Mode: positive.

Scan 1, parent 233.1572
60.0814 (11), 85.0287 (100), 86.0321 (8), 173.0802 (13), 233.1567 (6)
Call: The ion is C11H22NO4+. What was isolated is the M+1 isotope of that ion. Observed at 107 s.

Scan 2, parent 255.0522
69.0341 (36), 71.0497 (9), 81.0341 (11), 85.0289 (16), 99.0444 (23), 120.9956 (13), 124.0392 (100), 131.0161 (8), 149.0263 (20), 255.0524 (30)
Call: Tentative formulas, best first: C10H12N2O4P+ 0.54; C11H12ClN2O3+ 0.14. If right, neutral C10H11N2O4P, [M+H]+. Assuming C10H12N2O4P+: fragment formulas: 81.0341 C5H5O+, 71.0497 C4H7O+, 69.0341 C4H5O+. Observed at 108 s.

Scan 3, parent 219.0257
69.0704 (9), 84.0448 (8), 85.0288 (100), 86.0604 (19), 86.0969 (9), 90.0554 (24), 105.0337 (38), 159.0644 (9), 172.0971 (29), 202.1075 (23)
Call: Ion formula probably C6H12KO6+. A better scan would help confirm this. Observed at 109 s.

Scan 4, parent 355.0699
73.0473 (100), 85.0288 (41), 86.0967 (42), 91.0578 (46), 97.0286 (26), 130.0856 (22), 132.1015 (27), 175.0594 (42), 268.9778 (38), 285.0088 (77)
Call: Reads as siloxane background ion. A better scan would help confirm this. Observed at 110 s.

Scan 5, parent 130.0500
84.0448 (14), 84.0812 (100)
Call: Likely formula C5H7NO3 ([M+H]+, ion C5H8NO3+). Some main peaks are unassigned, so the spectrum may be mixed. Observed at 111 s.

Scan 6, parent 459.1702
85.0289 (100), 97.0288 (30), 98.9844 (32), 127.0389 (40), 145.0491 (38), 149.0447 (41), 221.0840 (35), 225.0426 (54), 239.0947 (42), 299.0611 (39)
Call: Small ions: 97.0288 C5H5O2+, 85.0289 C4H5O2+. Observed at 115 s.

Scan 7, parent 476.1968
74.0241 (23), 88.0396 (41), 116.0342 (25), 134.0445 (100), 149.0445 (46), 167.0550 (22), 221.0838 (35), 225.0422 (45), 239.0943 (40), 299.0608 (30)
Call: Small ions: 116.0342 C4H6NO3+, 88.0396 C3H6NO2+, 74.0241 C2H4NO2+. Observed at 115 s.

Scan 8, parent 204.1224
60.0814 (16, C3H10N+), 85.0288 (100, C4H5O2+), 126.0547 (8, C6H8NO2+), 138.0546 (30, C7H8NO2+), 144.0653 (9, C6H10NO3+), 145.0492 (9, C6H9O4+), 149.0229 (15), 204.1224 (48, C9H18NO4+ precursor)
Call: Tentatively Acetylcarnitine, CC(=O)OC(CC(=O)O)C[N+](C)(C)C or a related isomer (C9H18NO4, [M]+). Observed at 116 s.
Structure candidates for C9H18NO4 [M+H]+, most likely first: 0.30 Acetylcarnitine, CC(=O)OC(CC(=O)O)C[N+](C)(C)C; 0.70 not listed

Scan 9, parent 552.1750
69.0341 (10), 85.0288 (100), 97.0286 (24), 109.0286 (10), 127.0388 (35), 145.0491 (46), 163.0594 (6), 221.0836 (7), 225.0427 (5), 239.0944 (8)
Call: Small ions: 109.0286 C6H5O2+, 97.0286 C5H5O2+, 85.0288 C4H5O2+, 69.0341 C4H5O+. Observed at 116 s.

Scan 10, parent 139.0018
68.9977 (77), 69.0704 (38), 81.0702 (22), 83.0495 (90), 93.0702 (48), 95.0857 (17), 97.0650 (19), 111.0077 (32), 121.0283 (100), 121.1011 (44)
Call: The ion is C6H3O4+. A better scan would help confirm this. Some main peaks are unassigned, so the spectrum may be mixed. Observed at 116 s.

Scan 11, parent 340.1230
83.0495 (35, C5H7O+), 84.0447 (62, C4H6NO+), 85.0289 (37, C4H5O2+), 86.0967 (15, C5H12N+), 102.0553 (25, C4H8NO2+), 111.0444 (15, C6H7O2+), 118.0866 (36, C5H12NO2+), 130.0495 (70, C5H8NO3+), 148.0601 (100, C5H10NO4+), 161.0442 (26, C6H9O5+)
Call: Ion formula probably C12H22NO10+. Observed at 118 s.

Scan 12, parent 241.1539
69.0340 (4, C4H5O+), 73.0288 (5, C3H5O2+), 81.0336 (8, C5H5O+), 85.0286 (15, C4H5O2+), 103.0755 (5, C5H11O2+), 115.0387 (13, C5H7O3+), 125.0228 (8, C6H5O3+), 133.0490 (5), 153.0536 (3), 241.1539 (100, C12H21N2O3+ precursor)
Call: Ion formula probably C12H21N2O3+. Observed at 118 s.
Structure candidates for C12H20N2O3 [M+H]+, most likely first: 0.25 Tetrabarbital, CCCC(CC)C1(CC)C(=O)NC(=O)NC1=O; 0.75 not listed

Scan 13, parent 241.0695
59.0498 (50, C3H7O+), 60.0815 (22), 73.0290 (45, C3H5O2+), 81.0340 (25, C5H5O+), 85.0288 (100, C4H5O2+), 103.0394 (67, C4H7O3+), 103.0757 (52), 115.0393 (50, C5H7O3+), 120.9954 (46), 149.0236 (45, C8H5O3+)
Call: Ion formula probably C11H13O6+. Observed at 121 s.

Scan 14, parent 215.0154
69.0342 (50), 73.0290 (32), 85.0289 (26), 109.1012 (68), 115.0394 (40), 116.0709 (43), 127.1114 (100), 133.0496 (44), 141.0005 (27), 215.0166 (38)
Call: The ion is C6H8NaO7+. This ion alone may not settle the call. Some main peaks are unassigned, so the spectrum may be mixed. Observed at 122 s.

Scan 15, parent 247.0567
85.0288 (46, C4H5O2+), 97.0286 (15, C5H5O2+), 98.9844 (100, H4O4P+), 125.0234 (7, C6H5O3+), 173.0205 (27, C3H10O6P+)
Call: [M+H]+ of C6H15O8P; best candidate, uncertain: glycero-3-phospho-(1'-glycerol), O=P(O)(OCC(O)CO)OCC(O)CO. Observed at 124 s.
Structure candidates for C6H15O8P [M+H]+, most likely first: 0.52 glycero-3-phospho-(1'-glycerol), O=P(O)(OCC(O)CO)OCC(O)CO; 0.07 bis(1,3-dihydroxypropan-2-yl) hydrogen phosphate, O=P(O)(OC(CO)CO)OC(CO)CO; 0.04 O=P(O)(OCC(O)CO)OC(CO)CO; 0.37 not listed

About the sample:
Listed for the study as a whole: Bacteria, Fungi
Mass spectrometer: Q Exactive Plus
This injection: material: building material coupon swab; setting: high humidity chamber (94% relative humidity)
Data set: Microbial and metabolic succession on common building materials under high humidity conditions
